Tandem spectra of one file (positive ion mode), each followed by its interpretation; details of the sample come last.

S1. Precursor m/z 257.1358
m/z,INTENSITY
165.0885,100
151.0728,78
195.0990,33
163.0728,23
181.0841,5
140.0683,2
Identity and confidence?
Tentative composition C9H17N6O3+. Retention 2.2 min.
Assigned peaks: 163.0728 = C6H7N6+ loss of C3H10O3; 165.0885 = C6H9N6+ loss of C3H8O3; 181.0841 = C6H9N6O+ loss of C3H8O2; 195.0990 = C7H11N6O+ loss of C2H6O2
Ranked candidates for C9H16N6O3 [M+H]+: COCNc1nc(NCC=O)nc(NCOC)n1 0.11; N-[4,6-bis(methoxymethylamino)-1,3,5-triazin-2-yl]acetamide, COCNc1nc(NCOC)nc(NC(C)=O)n1 0.05; none of these 0.84

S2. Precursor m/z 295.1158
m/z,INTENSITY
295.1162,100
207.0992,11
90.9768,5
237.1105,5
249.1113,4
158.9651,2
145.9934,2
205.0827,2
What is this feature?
Tentative composition C13H20NaO6+. A better scan would help confirm this. Retention 2.4 min.
Assigned peaks: 205.0827 = C10H14NaO3+ loss of C3H6O3; 207.0992 = C10H16NaO3+ loss of C3H4O3; 237.1105 = C11H18NaO4+ loss of C2H2O2; 295.1162 = C13H20NaO6+ precursor

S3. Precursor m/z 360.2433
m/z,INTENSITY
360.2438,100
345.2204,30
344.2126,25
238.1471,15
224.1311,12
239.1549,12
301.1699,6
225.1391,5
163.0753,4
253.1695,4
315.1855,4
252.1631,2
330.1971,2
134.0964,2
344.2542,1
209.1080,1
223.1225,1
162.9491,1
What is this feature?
[M+H]+ of C24H29N3, probably 4-{bis[4-(dimethylamino)phenyl]methyl}-N-methylaniline, CNc1ccc(C(c2ccc(N(C)C)cc2)c2ccc(N(C)C)cc2)cc1. Likely class: Triphenyl compounds. Retention 2.6 min.
Assigned peaks: 134.0964 = C9H12N+; 209.1080 = C14H13N2+; 223.1225 = C15H15N2+; 224.1311 = C15H16N2+•; 225.1391 = C15H17N2+; 238.1471 = C16H18N2+•; 239.1549 = C16H19N2+ (*C(c1ccc(NC)cc1)c1ccc(N(C)C)cc1); 253.1695 = C17H21N2+ (*C(c1ccc(N(C)C)cc1)c1ccc(N(C)C)cc1); 301.1699 = C21H21N2+ loss of C3H9N; 315.1855 = C22H23N2+ loss of C2H7N; 330.1971 = C22H24N3+ loss of C2H6; 344.2126 = C23H26N3+ loss of CH4; 345.2204 = C23H27N3+•; 360.2438 = C24H30N3+ precursor
Ranked candidates for C24H29N3 [M+H]+: 4-{bis[4-(dimethylamino)phenyl]methyl}-N-methylaniline, CNc1ccc(C(c2ccc(N(C)C)cc2)c2ccc(N(C)C)cc2)cc1 0.73; none of these 0.27

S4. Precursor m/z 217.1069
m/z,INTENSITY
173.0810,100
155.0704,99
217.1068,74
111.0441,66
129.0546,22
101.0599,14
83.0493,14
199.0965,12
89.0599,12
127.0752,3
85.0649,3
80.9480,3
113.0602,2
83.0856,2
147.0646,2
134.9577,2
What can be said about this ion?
Tentatively Lactone G (AA-DEG), O=C1CCCCC(=O)OCCOCCO1 (C10H16O5, [M+H]+). Retention 2.6 min.
Assigned peaks: 83.0493 = C5H7O+; 89.0599 = C4H9O2+; 101.0599 = C5H9O2+; 111.0441 = C6H7O2+; 129.0546 = C6H9O3+ loss of C4H8O2; 155.0704 = C8H11O3+ loss of C2H6O2; 173.0810 = C8H13O4+ loss of C2H4O; 199.0965 = C10H15O4+ loss of H2O; 217.1068 = C10H17O5+ precursor
Ranked candidates for C10H16O5 [M+H]+: Lactone G (AA-DEG), O=C1CCCCC(=O)OCCOCCO1 0.62; none of these 0.38

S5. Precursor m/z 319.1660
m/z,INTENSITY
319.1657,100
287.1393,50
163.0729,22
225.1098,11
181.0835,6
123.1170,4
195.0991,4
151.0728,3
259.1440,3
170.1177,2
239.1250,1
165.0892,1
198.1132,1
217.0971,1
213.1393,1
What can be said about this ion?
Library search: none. Formula: undetermined. Precursor loses CH4O to 287.1393. Low-mass fragments fit 123.1170 C9H15+. Retention 2.8 min.

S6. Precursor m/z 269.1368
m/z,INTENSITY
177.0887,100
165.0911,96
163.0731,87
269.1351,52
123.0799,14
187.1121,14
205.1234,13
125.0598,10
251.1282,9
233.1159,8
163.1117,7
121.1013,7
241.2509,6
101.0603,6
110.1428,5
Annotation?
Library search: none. Candidate ion formulas, none certain: C12H22NaO5+ 0.25. Precursor loses C6H10O4 to 123.0799. Low-mass fragments fit 125.0598 C7H9O2+, 121.1013 C9H13+, 101.0603 C5H9O2+. Retention 2.8 min.

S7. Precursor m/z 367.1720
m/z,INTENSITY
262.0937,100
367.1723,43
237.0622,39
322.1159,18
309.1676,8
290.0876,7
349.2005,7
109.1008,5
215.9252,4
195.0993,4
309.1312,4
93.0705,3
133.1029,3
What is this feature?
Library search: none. Candidate ion formulas, none certain: C15H31N2O4S2+ 0.11. Retention 2.9 min.

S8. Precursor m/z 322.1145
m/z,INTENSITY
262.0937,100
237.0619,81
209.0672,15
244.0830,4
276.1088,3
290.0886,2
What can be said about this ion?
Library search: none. Candidate ion formulas, none certain: C13H24NO4S2+ 0.26. Precursor loses C2H4O2 to 262.0937. Retention 2.9 min.

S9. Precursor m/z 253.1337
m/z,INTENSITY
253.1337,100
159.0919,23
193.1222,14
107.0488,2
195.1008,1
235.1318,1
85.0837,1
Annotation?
Likely formula C16H16N2O ([M+H]+, ion C16H17N2O+). Retention 2.9 min.
Assigned peaks: 107.0488 = C7H7O+; 159.0919 = C10H11N2+ loss of C6H6O; 253.1337 = C16H17N2O+ precursor
Ranked candidates for C16H16N2O [M+H]+: 2-[(4,6-dimethyl-1H-benzimidazol-2-yl)methyl]phenol, Cc1cc(C)c2nc(Cc3ccccc3O)[nH]c2c1 0.12; none of these 0.88

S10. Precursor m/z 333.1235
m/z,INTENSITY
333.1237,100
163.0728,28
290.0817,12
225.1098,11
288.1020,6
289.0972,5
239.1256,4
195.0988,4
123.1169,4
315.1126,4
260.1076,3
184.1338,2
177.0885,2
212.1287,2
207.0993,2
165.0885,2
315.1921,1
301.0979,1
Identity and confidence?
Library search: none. Formula: undetermined. Precursor loses H2O to 315.1126, CH3NO to 288.1020. Low-mass fragments fit 123.1169 C9H15+. Retention 2.9 min.

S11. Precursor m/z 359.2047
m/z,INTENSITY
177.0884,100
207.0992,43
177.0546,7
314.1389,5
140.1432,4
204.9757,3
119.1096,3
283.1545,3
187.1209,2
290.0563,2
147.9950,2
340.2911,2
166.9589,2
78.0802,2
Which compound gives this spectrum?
Ion formula C14H27N6O5+; adduct and structure open. Likely class: Organonitrogen compounds. Retention 3.1 min.
Assigned peaks: 177.0546 = C10H9O3+; 177.0884 = C7H9N6+
Ranked candidates for C14H28N6O6 [M+H-H2O]+: COCN(CO)c1nc(N(COC)COC)nc(N(COC)COC)n1 0.30; none of these 0.70

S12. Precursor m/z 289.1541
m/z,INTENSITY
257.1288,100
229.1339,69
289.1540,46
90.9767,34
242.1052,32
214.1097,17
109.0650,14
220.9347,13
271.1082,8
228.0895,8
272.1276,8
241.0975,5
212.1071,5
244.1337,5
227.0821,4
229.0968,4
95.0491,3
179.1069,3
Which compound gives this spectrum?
Likely formula C16H20N2O3 ([M+H]+, ion C16H21N2O3+). Retention 3.4 min.
Assigned peaks: 109.0650 = C7H9O+; 212.1071 = C14H14NO+ loss of C2H7NO2; 214.1097 = C13H14N2O+•; 229.1339 = C14H17N2O+ loss of C2H4O2; 241.0975 = C14H13N2O2+ loss of C2H8O; 242.1052 = C14H14N2O2+•; 244.1337 = C15H18NO2+ loss of CH3NO; 257.1288 = C15H17N2O2+ loss of CH4O; 272.1276 = C16H18NO3+ loss of NH3; 289.1540 = C16H21N2O3+ precursor
Ranked candidates for C16H20N2O3 [M+H]+: Rollipyrrole, C=CC1=C(C)C(=O)NC1(C=C1NC(=O)C(CC)=C1C)OC 0.10; CCC1=C(C)C(=O)NC1=Cc1[nH]c(C)c(C(=O)OC)c1C 0.04; CCC1=C(C)C(=O)NC1=Cc1[nH]cc(CCC(=O)O)c1C 0.03; none of these 0.83

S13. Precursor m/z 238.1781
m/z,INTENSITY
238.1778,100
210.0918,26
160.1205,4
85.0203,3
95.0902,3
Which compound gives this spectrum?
Ion formula C12H25NNaO2+; adduct and structure open. This ion alone may not settle the call. Retention 3.4 min.

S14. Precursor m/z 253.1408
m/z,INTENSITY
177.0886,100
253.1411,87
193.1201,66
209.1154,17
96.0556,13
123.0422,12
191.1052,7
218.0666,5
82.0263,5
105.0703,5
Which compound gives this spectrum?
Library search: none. Candidate ion formulas, none certain: C10H17N6O2+ 0.34; C12H22NaO4+ 0.08. Precursor loses C2H4O2 to 193.1201. Low-mass fragments fit 96.0556 C4H6N3+. Retention 3.5 min.

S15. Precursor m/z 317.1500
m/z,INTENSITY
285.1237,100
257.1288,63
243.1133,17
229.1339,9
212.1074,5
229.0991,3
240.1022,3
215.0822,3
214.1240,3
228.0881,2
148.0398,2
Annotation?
Likely formula C17H20N2O4 ([M+H]+, ion C17H21N2O4+). Retention 3.5 min.
Assigned peaks: 212.1074 = C14H14NO+; 229.1339 = C14H17N2O+ loss of C3H4O3; 243.1133 = C14H15N2O2+ loss of C3H6O2; 257.1288 = C15H17N2O2+ loss of C2H4O2; 285.1237 = C16H17N2O3+ loss of CH4O

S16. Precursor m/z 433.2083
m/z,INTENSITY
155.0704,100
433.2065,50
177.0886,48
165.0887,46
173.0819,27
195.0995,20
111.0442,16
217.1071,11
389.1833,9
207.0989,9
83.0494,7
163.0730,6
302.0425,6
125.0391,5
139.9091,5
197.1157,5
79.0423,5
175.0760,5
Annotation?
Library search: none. Formula: undetermined. Low-mass fragments fit 155.0704 C8H11O3+, 111.0442 C6H7O2+, 83.0494 C5H7O+. Retention 3.7 min.

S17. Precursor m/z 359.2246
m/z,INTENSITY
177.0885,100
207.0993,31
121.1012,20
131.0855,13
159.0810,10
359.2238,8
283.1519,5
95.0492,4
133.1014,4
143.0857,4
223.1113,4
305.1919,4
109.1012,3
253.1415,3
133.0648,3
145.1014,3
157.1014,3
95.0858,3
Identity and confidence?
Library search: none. Formula: undetermined. Low-mass fragments fit 131.0855 C10H11+, 121.1012 C9H13+. Retention 3.7 min.

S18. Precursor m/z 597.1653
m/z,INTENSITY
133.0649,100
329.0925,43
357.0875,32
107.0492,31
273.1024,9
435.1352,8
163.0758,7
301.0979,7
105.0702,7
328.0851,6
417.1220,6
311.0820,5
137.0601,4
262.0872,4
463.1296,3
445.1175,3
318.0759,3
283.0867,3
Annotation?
Tentative composition C36H25N2O7+. This ion alone may not settle the call. Retention 3.7 min.
Assigned peaks: 105.0702 = C8H9+; 107.0492 = C7H7O+; 133.0649 = C9H9O+; 163.0758 = C10H11O2+; 273.1024 = C18H13N2O+; 301.0979 = C19H13N2O2+; 311.0820 = C20H11N2O2+; 329.0925 = C20H13N2O3+; 357.0875 = C21H13N2O4+; 417.1220 = C27H17N2O3+; 435.1352 = C27H19N2O4+

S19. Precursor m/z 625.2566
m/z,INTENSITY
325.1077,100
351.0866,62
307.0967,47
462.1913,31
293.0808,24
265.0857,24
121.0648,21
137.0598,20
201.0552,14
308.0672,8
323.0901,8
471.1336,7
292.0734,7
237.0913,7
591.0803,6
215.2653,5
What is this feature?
Likely Grossamide or its isomer, COc1cc(C2Oc3c(OC)cc(C=CC(=O)NCCc4ccc(O)cc4)cc3C2C(=O)NCCc2ccc(O)cc2)ccc1O or a close isomer (C36H36N2O8, [M+H]+). Likely class: 2-arylbenzofuran flavonoids. Retention 3.8 min.
Assigned peaks: 121.0648 = C8H9O+; 137.0598 = C8H9O2+; 201.0552 = C12H9O3+; 237.0913 = C16H13O2+; 265.0857 = C17H13O3+; 293.0808 = C18H13O4+; 307.0967 = C19H15O4+; 325.1077 = C19H17O5+; 351.0866 = C20H15O6+; 462.1913 = C27H28NO6+
Ranked candidates for C36H36N2O8 [M+H]+: Grossamide or its isomer, COc1cc(C2Oc3c(OC)cc(C=CC(=O)NCCc4ccc(O)cc4)cc3C2C(=O)NCCc2ccc(O)cc2)ccc1O 0.36; COc1cc(C=C(C(=O)NCCc2ccc(O)cc2)C(=Cc2ccc(O)c(OC)c2)C(=O)NCCc2ccc(O)cc2)ccc1O 0.05; COc1cc(O)cc(C2Oc3c(OC)cc(C=CC(=O)NCCc4ccc(O)cc4)cc3C2C(=O)NCCc2ccc(O)cc2)c1 0.03; none of these 0.56

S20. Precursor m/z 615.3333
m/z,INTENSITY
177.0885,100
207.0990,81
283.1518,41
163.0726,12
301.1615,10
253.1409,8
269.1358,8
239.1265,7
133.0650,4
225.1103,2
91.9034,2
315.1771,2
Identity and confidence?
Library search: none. Formula: undetermined. Retention 3.9 min.

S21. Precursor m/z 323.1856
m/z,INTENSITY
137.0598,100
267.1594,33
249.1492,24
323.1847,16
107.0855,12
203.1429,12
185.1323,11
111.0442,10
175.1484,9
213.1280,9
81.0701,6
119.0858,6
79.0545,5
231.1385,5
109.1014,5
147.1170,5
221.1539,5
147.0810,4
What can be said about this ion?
Likely formula C18H26O5 ([M+H]+, ion C18H27O5+). Retention 3.9 min.
Assigned peaks: 79.0545 = C6H7+; 81.0701 = C6H9+; 107.0855 = C8H11+; 109.1014 = C8H13+; 111.0442 = C6H7O2+; 119.0858 = C9H11+; 137.0598 = C8H9O2+; 147.0810 = C10H11O+; 147.1170 = C11H15+; 175.1484 = C13H19+; 185.1323 = C14H17+; 203.1429 = C14H19O+; 213.1280 = C15H17O+; 221.1539 = C14H21O2+; 231.1385 = C15H19O2+ loss of C3H8O3; 249.1492 = C15H21O3+ loss of C3H6O2; 267.1594 = C15H23O4+ loss of C3H4O; 323.1847 = C18H27O5+ precursor

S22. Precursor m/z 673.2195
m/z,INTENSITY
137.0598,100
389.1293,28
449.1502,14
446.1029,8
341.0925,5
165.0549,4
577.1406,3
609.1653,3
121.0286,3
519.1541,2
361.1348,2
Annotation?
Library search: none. Candidate ion formulas, none certain: C27H37N4O16+ 0.08. Retention 3.9 min.

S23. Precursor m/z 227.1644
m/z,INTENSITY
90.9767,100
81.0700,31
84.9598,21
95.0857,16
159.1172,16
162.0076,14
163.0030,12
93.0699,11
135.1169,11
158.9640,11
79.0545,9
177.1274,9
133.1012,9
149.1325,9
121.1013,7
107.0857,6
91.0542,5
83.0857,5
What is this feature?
Ion formula C13H23O3+; adduct and structure open. A better scan would help confirm this. Much of the strong signal is not assigned to this ion. Retention 4.0 min.

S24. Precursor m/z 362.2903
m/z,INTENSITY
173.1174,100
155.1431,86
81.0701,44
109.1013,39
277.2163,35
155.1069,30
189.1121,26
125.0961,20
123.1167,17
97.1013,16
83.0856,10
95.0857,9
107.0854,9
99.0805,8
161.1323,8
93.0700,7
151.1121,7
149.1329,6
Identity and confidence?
Tentatively the lipid FA 19:1;O3 (C19H36O5, [M+NH4]+). Retention 4.1 min.
Assigned peaks: 81.0701 = C6H9+; 83.0856 = C6H11+; 93.0700 = C7H9+; 95.0857 = C7H11+; 97.1013 = C7H13+; 99.0805 = C6H11O+; 107.0854 = C8H11+; 109.1013 = C8H13+; 123.1167 = C9H15+; 125.0961 = C8H13O+; 149.1329 = C11H17+; 151.1121 = C10H15O+; 155.1069 = C9H15O2+; 155.1431 = C10H19O+; 161.1323 = C12H17+; 173.1174 = C9H17O3+; 189.1121 = C9H17O4+; 277.2163 = C18H29O2+ loss of CH11NO3

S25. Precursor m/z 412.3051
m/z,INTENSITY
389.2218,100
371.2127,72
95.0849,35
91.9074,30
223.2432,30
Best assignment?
Tentative composition C23H42NO5+. Retention 4.1 min.

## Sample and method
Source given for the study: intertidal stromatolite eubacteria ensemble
MS platform: Q Exactive
Preparation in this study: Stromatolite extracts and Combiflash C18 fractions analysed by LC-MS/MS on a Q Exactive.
Setting: intertidal pool
Title: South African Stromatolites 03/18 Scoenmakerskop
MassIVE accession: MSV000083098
